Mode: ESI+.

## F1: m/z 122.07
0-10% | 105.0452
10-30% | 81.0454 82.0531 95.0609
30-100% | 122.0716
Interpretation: Fragments with one fitting formula: 105.0452 C6H5N2+, 95.0609 C5H7N2+, 81.0454 C4H5N2+. Retention time: 11.7 min.

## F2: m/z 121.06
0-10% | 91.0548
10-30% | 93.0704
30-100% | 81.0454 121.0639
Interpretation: Not annotated. Retention time: 11.8 min.

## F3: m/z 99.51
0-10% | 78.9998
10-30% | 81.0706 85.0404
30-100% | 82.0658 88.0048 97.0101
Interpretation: No annotation. Retention time: 11.8 min.

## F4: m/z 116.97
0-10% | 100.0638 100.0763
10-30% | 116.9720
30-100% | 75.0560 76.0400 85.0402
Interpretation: Likely inorganic or metal-containing ion. A better scan would help confirm this. Confidence 0.69. Retention time: 11.7 min.

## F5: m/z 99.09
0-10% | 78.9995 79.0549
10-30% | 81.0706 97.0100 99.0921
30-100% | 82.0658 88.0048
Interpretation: Not annotated. Retention time: 11.7 min.

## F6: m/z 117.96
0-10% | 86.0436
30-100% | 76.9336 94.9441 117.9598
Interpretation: Likely inorganic or metal-containing ion. A better scan would help confirm this. Confidence 0.75. Retention time: 11.8 min.

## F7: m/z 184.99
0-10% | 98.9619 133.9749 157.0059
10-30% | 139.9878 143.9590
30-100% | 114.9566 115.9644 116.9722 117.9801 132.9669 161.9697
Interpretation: Likely inorganic or metal-containing ion. Confidence 0.80. Retention time: 11.8 min.

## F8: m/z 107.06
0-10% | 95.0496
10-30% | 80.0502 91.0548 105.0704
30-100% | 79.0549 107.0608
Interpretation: Fragments with one fitting formula: 80.0502 C5H6N+, 79.0549 C6H7+. Retention time: 11.8 min.

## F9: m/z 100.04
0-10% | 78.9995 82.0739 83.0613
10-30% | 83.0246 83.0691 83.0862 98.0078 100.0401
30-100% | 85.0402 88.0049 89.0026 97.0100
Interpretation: Not annotated. Retention time: 11.8 min.

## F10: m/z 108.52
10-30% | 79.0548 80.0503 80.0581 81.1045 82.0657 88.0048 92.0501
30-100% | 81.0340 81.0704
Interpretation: No annotation. Retention time: 11.7 min.

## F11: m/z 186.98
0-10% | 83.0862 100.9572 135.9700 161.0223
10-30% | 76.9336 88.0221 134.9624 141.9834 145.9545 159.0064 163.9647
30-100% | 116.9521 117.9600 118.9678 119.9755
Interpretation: Likely inorganic or metal-containing ion. Confidence 0.80. Retention time: 11.8 min.

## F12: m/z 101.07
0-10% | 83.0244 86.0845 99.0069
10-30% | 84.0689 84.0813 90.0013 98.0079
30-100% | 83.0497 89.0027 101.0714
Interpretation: Unassigned. Retention time: 11.8 min.

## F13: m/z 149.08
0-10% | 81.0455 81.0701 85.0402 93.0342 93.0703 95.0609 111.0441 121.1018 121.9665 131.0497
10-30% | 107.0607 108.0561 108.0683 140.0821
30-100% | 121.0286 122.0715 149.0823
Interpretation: Fragments with one fitting formula: 81.0455 C4H5N2+. Retention time: 11.8 min.

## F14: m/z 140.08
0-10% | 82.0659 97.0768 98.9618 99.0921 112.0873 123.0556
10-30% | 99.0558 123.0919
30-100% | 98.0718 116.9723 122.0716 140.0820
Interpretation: No confident match or formula. Retention time: 11.8 min.

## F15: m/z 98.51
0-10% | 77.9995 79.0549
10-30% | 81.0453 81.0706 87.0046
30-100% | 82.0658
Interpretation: Not annotated. Retention time: 11.8 min.

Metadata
MS platform: Q Exactive
Study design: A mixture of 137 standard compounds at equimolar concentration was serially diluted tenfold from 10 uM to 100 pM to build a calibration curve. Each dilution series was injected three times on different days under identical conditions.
Dose: 1 uM
Method: Q Exactive
Material: mixture of 137 standard compounds
Run type: standard
Project: 137 Standarts QE No Background
Accession: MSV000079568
